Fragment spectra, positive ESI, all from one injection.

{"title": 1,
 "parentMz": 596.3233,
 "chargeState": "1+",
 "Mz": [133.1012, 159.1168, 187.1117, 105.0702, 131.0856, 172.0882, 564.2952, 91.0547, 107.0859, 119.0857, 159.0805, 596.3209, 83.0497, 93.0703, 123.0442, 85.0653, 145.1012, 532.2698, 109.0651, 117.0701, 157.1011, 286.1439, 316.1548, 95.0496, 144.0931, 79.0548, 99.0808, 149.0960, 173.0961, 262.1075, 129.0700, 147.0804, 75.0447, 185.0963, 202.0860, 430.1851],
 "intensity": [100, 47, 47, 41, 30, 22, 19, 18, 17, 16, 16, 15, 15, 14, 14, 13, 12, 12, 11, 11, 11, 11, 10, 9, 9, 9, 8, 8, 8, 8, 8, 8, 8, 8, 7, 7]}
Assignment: Candidate ion formulas, none certain: C34H46NO8+ (100% of fragment height). Small ions: 173.0961 C12H13O+, 159.1168 C12H15+, 157.1011 C12H13+, 149.0960 C10H13O+, 147.0804 C10H11O+, 145.1012 C11H13+, 133.1012 C10H13+, 131.0856 C10H11+, 129.0700 C10H9+, 123.0442 C7H7O2+, 119.0857 C9H11+, 117.0701 C9H9+, 109.0651 C7H9O+, 107.0859 C8H11+, 105.0702 C8H9+, 99.0808 C6H11O+, 95.0496 C6H7O+, 93.0703 C7H9+, 91.0547 C7H7+, 85.0653 C5H9O+, 83.0497 C5H7O+, 79.0548 C6H7+. RT 9.8 min.

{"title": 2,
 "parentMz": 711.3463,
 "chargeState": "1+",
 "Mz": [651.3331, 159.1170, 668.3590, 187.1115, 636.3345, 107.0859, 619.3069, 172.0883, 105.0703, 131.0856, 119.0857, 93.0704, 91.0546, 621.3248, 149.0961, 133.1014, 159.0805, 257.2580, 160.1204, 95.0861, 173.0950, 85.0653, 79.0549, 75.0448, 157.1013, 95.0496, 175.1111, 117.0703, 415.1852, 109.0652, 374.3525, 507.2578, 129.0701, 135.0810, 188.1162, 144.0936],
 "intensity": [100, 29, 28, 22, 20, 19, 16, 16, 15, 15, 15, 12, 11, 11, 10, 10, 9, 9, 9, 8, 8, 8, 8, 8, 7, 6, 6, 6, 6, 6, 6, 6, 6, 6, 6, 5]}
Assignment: Small ions: 159.1170 C12H15+, 157.1013 C12H13+, 149.0961 C10H13O+, 135.0810 C9H11O+, 133.1014 C10H13+, 131.0856 C10H11+, 129.0701 C10H9+, 119.0857 C9H11+, 117.0703 C9H9+, 109.0652 C7H9O+, 107.0859 C8H11+, 105.0703 C8H9+, 95.0861 C7H11+, 95.0496 C6H7O+, 93.0704 C7H9+, 91.0546 C7H7+, 85.0653 C5H9O+. RT 9.8 min.

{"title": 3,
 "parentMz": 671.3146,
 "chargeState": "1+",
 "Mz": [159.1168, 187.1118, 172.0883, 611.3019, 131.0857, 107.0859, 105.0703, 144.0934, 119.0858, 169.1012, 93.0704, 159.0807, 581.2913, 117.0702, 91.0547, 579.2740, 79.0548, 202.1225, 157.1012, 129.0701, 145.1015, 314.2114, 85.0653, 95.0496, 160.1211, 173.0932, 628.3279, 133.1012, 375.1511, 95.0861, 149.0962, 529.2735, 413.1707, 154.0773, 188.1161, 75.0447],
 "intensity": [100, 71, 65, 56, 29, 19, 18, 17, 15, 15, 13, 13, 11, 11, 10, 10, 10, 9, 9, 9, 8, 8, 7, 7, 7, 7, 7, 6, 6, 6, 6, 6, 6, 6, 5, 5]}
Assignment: Small ions: 169.1012 C13H13+, 159.1168 C12H15+, 157.1012 C12H13+, 149.0962 C10H13O+, 145.1015 C11H13+, 133.1012 C10H13+, 131.0857 C10H11+, 129.0701 C10H9+, 119.0858 C9H11+, 117.0702 C9H9+, 107.0859 C8H11+, 105.0703 C8H9+, 95.0861 C7H11+, 95.0496 C6H7O+, 93.0704 C7H9+, 91.0547 C7H7+, 85.0653 C5H9O+, 79.0548 C6H7+. RT 9.9 min.

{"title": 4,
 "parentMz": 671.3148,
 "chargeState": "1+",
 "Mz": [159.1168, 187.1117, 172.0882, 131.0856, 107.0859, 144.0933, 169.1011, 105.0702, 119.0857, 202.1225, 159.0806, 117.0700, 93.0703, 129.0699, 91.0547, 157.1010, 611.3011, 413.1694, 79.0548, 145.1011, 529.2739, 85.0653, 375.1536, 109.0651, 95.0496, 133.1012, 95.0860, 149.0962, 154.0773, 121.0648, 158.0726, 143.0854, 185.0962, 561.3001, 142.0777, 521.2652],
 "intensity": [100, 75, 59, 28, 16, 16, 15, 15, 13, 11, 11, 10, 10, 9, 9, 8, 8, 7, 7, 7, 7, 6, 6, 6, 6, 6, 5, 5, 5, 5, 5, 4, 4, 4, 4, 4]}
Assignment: Candidate ion formulas, none certain: C33H48N2NaO11+ (97% of fragment height). Small ions: 169.1011 C13H13+, 159.1168 C12H15+, 157.1010 C12H13+, 145.1011 C11H13+, 133.1012 C10H13+, 131.0856 C10H11+, 129.0699 C10H9+, 119.0857 C9H11+, 117.0700 C9H9+, 109.0651 C7H9O+, 107.0859 C8H11+, 105.0702 C8H9+, 95.0860 C7H11+, 95.0496 C6H7O+, 93.0703 C7H9+, 91.0547 C7H7+, 85.0653 C5H9O+, 79.0548 C6H7+. RT 9.9 min.

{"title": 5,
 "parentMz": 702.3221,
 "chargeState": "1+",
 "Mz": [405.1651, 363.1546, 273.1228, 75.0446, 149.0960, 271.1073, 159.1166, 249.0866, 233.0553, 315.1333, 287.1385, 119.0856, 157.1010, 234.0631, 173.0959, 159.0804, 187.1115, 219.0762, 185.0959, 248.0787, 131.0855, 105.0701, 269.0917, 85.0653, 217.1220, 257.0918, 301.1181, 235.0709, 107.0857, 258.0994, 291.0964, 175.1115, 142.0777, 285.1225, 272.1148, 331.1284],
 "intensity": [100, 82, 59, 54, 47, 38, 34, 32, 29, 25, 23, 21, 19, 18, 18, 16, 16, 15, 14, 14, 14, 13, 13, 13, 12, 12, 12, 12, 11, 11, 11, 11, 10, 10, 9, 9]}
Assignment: Candidate ion formulas, none certain: C31H54NNaO13P+ (97% of fragment height). Small ions: 173.0959 C12H13O+, 159.1166 C12H15+, 159.0804 C11H11O+, 157.1010 C12H13+, 149.0960 C10H13O+, 131.0855 C10H11+, 119.0856 C9H11+, 107.0857 C8H11+, 105.0701 C8H9+, 85.0653 C5H9O+, 75.0446 C3H7O2+. RT 10.0 min.

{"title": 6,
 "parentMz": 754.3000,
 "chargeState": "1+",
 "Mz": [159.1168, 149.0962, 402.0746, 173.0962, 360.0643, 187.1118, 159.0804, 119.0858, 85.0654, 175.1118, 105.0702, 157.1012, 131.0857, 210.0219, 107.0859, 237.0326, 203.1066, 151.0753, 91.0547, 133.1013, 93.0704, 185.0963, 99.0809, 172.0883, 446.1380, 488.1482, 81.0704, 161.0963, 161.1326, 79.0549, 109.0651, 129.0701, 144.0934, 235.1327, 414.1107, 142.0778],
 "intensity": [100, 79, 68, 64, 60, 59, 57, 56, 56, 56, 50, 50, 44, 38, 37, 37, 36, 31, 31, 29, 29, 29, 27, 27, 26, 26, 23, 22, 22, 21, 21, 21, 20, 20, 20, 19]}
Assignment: Candidate ion formulas, none certain: C38H48N3O11S+ (100% of fragment height). Small ions: 161.1326 C12H17+, 159.1168 C12H15+, 159.0804 C11H11O+, 157.1012 C12H13+, 149.0962 C10H13O+, 133.1013 C10H13+, 131.0857 C10H11+, 129.0701 C10H9+, 119.0858 C9H11+, 109.0651 C7H9O+, 107.0859 C8H11+, 105.0702 C8H9+, 99.0809 C6H11O+, 93.0704 C7H9+, 91.0547 C7H7+, 85.0654 C5H9O+, 81.0704 C6H9+. RT 10.0 min.

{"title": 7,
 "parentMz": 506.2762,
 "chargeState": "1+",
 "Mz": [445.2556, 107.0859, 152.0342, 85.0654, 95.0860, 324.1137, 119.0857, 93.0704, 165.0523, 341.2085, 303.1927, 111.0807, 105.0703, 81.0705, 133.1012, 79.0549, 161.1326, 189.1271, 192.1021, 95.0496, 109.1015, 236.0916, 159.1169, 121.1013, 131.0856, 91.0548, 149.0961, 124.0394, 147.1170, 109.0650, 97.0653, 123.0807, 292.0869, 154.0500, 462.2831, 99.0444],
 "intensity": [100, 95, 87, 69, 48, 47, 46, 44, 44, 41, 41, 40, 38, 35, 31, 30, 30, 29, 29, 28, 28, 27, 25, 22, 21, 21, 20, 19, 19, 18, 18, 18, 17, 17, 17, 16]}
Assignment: Small ions: 161.1326 C12H17+, 159.1169 C12H15+, 154.0500 C7H8NO3+, 152.0342 C7H6NO3+, 149.0961 C10H13O+, 147.1170 C11H15+, 133.1012 C10H13+, 131.0856 C10H11+, 124.0394 C6H6NO2+, 123.0807 C8H11O+, 121.1013 C9H13+, 119.0857 C9H11+, 111.0807 C7H11O+, 109.1015 C8H13+, 109.0650 C7H9O+, 107.0859 C8H11+, 105.0703 C8H9+, 99.0444 C5H7O2+, 97.0653 C6H9O+, 95.0860 C7H11+, 95.0496 C6H7O+, 93.0704 C7H9+, 91.0548 C7H7+, 85.0654 C5H9O+, 81.0705 C6H9+. RT 9.8 min.

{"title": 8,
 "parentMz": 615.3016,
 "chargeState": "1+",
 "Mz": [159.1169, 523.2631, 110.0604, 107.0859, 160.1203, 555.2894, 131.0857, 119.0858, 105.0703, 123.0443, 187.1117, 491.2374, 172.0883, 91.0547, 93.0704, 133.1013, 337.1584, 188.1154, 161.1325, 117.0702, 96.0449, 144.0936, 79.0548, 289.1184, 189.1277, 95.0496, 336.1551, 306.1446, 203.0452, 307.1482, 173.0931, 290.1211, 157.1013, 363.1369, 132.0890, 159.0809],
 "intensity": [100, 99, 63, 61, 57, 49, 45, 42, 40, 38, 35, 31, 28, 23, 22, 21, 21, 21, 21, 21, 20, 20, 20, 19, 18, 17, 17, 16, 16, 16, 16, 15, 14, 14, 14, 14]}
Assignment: Small ions: 161.1325 C12H17+, 159.1169 C12H15+, 157.1013 C12H13+, 133.1013 C10H13+, 131.0857 C10H11+, 123.0443 C7H7O2+, 119.0858 C9H11+, 117.0702 C9H9+, 110.0604 C6H8NO+, 107.0859 C8H11+, 105.0703 C8H9+, 96.0449 C5H6NO+, 95.0496 C6H7O+, 93.0704 C7H9+, 91.0547 C7H7+, 79.0548 C6H7+. RT 10.0 min.

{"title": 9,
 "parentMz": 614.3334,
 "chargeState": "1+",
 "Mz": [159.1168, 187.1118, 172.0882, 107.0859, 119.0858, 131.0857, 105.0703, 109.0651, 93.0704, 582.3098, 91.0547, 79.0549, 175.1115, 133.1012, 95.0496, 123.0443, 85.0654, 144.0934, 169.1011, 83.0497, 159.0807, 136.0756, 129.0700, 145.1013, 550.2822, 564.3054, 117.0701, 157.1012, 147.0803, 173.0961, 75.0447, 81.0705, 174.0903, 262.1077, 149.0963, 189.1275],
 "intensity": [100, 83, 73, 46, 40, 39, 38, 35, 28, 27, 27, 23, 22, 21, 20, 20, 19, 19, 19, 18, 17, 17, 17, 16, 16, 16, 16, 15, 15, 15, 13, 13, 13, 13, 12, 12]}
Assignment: Candidate ion formulas, none certain: C29H53NNaO9S+ (92% of fragment height). Small ions: 173.0961 C12H13O+, 169.1011 C13H13+, 159.1168 C12H15+, 157.1012 C12H13+, 149.0963 C10H13O+, 147.0803 C10H11O+, 145.1013 C11H13+, 136.0756 C8H10NO+, 133.1012 C10H13+, 131.0857 C10H11+, 129.0700 C10H9+, 123.0443 C7H7O2+, 119.0858 C9H11+, 117.0701 C9H9+, 109.0651 C7H9O+, 107.0859 C8H11+, 105.0703 C8H9+, 95.0496 C6H7O+, 93.0704 C7H9+, 91.0547 C7H7+, 85.0654 C5H9O+, 83.0497 C5H7O+, 81.0705 C6H9+. RT 10.0 min.

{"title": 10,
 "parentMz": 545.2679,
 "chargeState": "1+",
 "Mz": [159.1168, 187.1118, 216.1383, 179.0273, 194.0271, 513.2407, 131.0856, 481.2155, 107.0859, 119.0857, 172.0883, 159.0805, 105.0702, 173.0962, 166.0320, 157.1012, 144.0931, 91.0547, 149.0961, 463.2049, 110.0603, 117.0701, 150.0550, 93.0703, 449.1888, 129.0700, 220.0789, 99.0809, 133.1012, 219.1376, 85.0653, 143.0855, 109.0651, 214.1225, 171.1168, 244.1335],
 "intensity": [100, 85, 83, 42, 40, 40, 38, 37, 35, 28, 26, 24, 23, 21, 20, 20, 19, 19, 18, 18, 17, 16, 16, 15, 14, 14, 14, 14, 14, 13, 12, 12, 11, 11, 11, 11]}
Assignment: Candidate ion formulas, none certain: C29H41N2O6S+ (91% of fragment height). Under C29H41N2O6S+: fragments: 481.2155 C27H33N2O4S+, 463.2049 C27H31N2O3S+, 449.1888 C26H29N2O3S+, 244.1335 C15H18NO2+, 220.0789 C12H14NOS+, 219.1376 C14H19O2+, 216.1383 C14H18NO+, 214.1225 C14H16NO+, 194.0271 C9H8NO2S+, 187.1118 C13H15O+, 179.0273 C8H7N2OS+, 173.0962 C12H13O+, 171.1168 C13H15+, 166.0320 C8H8NOS+, 159.1168 C12H15+, 159.0805 C11H11O+, 157.1012 C12H13+, 150.0550 C8H8NO2+, 149.0961 C10H13O+, 143.0855 C11H11+, 133.1012 C10H13+, 131.0856 C10H11+, 129.0700 C10H9+, 119.0857 C9H11+, 117.0701 C9H9+, 110.0603 C6H8NO+, 109.0651 C7H9O+, 107.0859 C8H11+, 105.0702 C8H9+, 99.0809 C6H11O+, 93.0703 C7H9+, 91.0547 C7H7+, 85.0653 C5H9O+. RT 9.9 min.

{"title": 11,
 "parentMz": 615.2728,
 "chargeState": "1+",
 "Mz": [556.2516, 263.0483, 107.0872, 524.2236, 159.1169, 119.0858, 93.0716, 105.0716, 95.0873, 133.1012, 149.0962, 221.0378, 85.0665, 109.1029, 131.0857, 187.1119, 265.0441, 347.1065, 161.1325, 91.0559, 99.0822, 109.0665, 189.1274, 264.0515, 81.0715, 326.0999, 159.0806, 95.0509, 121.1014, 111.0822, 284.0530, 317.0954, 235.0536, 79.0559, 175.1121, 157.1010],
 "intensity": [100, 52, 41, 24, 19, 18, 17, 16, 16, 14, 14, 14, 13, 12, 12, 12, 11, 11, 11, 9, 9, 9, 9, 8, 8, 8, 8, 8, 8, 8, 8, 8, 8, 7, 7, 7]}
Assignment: Small ions: 161.1325 C12H17+, 159.1169 C12H15+, 157.1010 C12H13+, 149.0962 C10H13O+, 133.1012 C10H13+, 131.0857 C10H11+, 121.1014 C9H13+, 119.0858 C9H11+. RT 9.8 min.

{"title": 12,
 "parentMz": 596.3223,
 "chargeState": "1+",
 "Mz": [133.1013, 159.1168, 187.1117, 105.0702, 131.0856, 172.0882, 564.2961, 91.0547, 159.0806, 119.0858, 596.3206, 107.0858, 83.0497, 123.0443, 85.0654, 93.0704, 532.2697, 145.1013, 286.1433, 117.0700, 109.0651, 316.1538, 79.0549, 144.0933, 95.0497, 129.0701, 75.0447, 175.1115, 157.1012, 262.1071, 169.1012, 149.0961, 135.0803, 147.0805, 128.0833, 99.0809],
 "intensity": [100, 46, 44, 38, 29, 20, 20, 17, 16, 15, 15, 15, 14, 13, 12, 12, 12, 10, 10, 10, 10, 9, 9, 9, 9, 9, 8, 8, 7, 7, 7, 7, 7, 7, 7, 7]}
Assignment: Candidate ion formulas, none certain: C34H46NO8+ (97% of fragment height). Under C34H46NO8+: main product ions: 564.2961 C33H42NO7+, 532.2697 C32H38NO6+, 286.1433 C17H20NO3+, 262.1071 C14H16NO4+, 187.1117 C13H15O+, 175.1115 C12H15O+, 169.1012 C13H13+, 159.1168 C12H15+, 159.0806 C11H11O+, 157.1012 C12H13+, 149.0961 C10H13O+, 147.0805 C10H11O+, 145.1013 C11H13+, 135.0803 C9H11O+, 133.1013 C10H13+, 131.0856 C10H11+, 129.0701 C10H9+, 123.0443 C7H7O2+, 119.0858 C9H11+, 117.0700 C9H9+, 109.0651 C7H9O+, 107.0858 C8H11+, 105.0702 C8H9+, 99.0809 C6H11O+, 95.0497 C6H7O+, 93.0704 C7H9+, 91.0547 C7H7+, 85.0654 C5H9O+, 83.0497 C5H7O+, 79.0549 C6H7+, 75.0447 C3H7O2+. Neutral losses: CH4O to 564.2961. RT 9.9 min.

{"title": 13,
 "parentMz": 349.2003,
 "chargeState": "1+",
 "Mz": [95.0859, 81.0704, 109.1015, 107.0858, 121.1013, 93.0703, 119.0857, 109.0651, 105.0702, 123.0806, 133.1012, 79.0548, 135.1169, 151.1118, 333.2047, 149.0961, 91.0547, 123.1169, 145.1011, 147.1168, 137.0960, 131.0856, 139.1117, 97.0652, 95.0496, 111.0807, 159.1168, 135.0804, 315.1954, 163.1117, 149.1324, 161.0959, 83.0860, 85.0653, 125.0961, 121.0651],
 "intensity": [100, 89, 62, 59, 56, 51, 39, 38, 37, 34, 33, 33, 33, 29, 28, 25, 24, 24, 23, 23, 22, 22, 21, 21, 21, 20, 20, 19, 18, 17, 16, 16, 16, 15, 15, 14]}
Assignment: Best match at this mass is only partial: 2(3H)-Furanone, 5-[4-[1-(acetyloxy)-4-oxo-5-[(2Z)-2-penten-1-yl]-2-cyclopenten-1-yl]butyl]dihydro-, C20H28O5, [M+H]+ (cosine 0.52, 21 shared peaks). Candidate ion formulas, none certain: C20H29O5+ (96% of fragment height). Under C20H29O5+: fragment formulas: 163.1117 C11H15O+, 161.0959 C11H13O+, 159.1168 C12H15+, 151.1118 C10H15O+, 149.1324 C11H17+, 149.0961 C10H13O+, 147.1168 C11H15+, 145.1011 C11H13+, 139.1117 C9H15O+, 137.0960 C9H13O+, 135.1169 C10H15+, 135.0804 C9H11O+, 133.1012 C10H13+, 131.0856 C10H11+, 125.0961 C8H13O+, 123.1169 C9H15+, 123.0806 C8H11O+, 121.1013 C9H13+, 121.0651 C8H9O+, 119.0857 C9H11+, 111.0807 C7H11O+, 109.1015 C8H13+, 109.0651 C7H9O+, 107.0858 C8H11+, 105.0702 C8H9+, 97.0652 C6H9O+, 95.0859 C7H11+, 95.0496 C6H7O+, 93.0703 C7H9+, 91.0547 C7H7+, 85.0653 C5H9O+, 83.0860 C6H11+, 81.0704 C6H9+, 79.0548 C6H7+. RT 9.9 min.

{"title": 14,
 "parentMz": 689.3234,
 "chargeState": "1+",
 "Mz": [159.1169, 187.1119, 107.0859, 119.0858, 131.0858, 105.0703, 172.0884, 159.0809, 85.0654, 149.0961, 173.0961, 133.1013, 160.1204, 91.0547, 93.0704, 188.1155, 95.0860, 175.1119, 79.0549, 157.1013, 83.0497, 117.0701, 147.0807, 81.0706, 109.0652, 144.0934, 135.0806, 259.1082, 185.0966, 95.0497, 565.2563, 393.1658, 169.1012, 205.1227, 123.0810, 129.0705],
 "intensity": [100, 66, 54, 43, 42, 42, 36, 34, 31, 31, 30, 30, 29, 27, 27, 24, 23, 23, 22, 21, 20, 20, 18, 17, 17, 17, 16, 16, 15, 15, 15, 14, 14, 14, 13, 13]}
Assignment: Small ions: 173.0961 C12H13O+, 169.1012 C13H13+, 159.1169 C12H15+, 157.1013 C12H13+, 149.0961 C10H13O+, 135.0806 C9H11O+, 133.1013 C10H13+, 131.0858 C10H11+, 129.0705 C10H9+, 123.0810 C8H11O+, 119.0858 C9H11+, 117.0701 C9H9+, 109.0652 C7H9O+, 107.0859 C8H11+, 105.0703 C8H9+, 95.0860 C7H11+, 95.0497 C6H7O+, 93.0704 C7H9+, 91.0547 C7H7+, 85.0654 C5H9O+, 83.0497 C5H7O+. RT 10.0 min.

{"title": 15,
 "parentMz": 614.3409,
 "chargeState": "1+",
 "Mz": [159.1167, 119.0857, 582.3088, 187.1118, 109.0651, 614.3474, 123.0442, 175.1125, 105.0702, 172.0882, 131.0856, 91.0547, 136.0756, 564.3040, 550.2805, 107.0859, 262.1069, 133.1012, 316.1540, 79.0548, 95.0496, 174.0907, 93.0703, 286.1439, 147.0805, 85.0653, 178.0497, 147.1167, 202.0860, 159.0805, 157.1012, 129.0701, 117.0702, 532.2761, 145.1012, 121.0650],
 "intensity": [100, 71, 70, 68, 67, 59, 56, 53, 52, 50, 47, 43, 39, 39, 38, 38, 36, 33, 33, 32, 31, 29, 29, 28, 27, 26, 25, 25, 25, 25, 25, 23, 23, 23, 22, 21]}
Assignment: Small ions: 159.1167 C12H15+, 157.1012 C12H13+, 147.1167 C11H15+, 145.1012 C11H13+, 136.0756 C8H10NO+, 133.1012 C10H13+, 131.0856 C10H11+, 129.0701 C10H9+, 123.0442 C7H7O2+, 121.0650 C8H9O+, 119.0857 C9H11+, 117.0702 C9H9+, 109.0651 C7H9O+, 107.0859 C8H11+, 105.0702 C8H9+, 95.0496 C6H7O+, 93.0703 C7H9+, 91.0547 C7H7+, 85.0653 C5H9O+, 79.0548 C6H7+. RT 10.0 min.

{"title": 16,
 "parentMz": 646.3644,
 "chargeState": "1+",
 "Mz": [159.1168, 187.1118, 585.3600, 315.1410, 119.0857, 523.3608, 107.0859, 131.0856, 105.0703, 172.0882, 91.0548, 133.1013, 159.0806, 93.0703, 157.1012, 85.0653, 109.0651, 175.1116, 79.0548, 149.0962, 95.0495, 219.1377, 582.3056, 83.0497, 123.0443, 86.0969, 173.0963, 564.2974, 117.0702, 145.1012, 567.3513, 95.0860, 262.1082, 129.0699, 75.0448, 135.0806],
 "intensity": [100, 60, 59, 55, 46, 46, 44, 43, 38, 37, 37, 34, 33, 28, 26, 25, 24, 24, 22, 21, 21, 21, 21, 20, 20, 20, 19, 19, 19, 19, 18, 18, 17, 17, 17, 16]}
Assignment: Small ions: 159.1168 C12H15+, 157.1012 C12H13+, 149.0962 C10H13O+, 145.1012 C11H13+, 135.0806 C9H11O+, 133.1013 C10H13+, 131.0856 C10H11+, 129.0699 C10H9+, 123.0443 C7H7O2+, 119.0857 C9H11+, 117.0702 C9H9+, 109.0651 C7H9O+, 107.0859 C8H11+, 105.0703 C8H9+, 95.0860 C7H11+, 95.0495 C6H7O+, 93.0703 C7H9+, 91.0548 C7H7+, 86.0969 C5H12N+, 85.0653 C5H9O+, 83.0497 C5H7O+, 79.0548 C6H7+. RT 10.0 min.

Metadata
Species: Streptomyces sp. 11-1-2
Mass spectrometer: Q Exactive
Preparation in this study: Agar plate cultures extracted with ethyl acetate, dried, redissolved in methanol; Vanquish UHPLC, C18 column, water/acetonitrile with formic acid gradient, Q Exactive Orbitrap, mixed polarity mode.
Sample: strain: 11-1-2; material: agar culture ethyl acetate extract; time: 14 days; medium: yeast extract-malt extract-starch agar; genotype: wild type
Dataset: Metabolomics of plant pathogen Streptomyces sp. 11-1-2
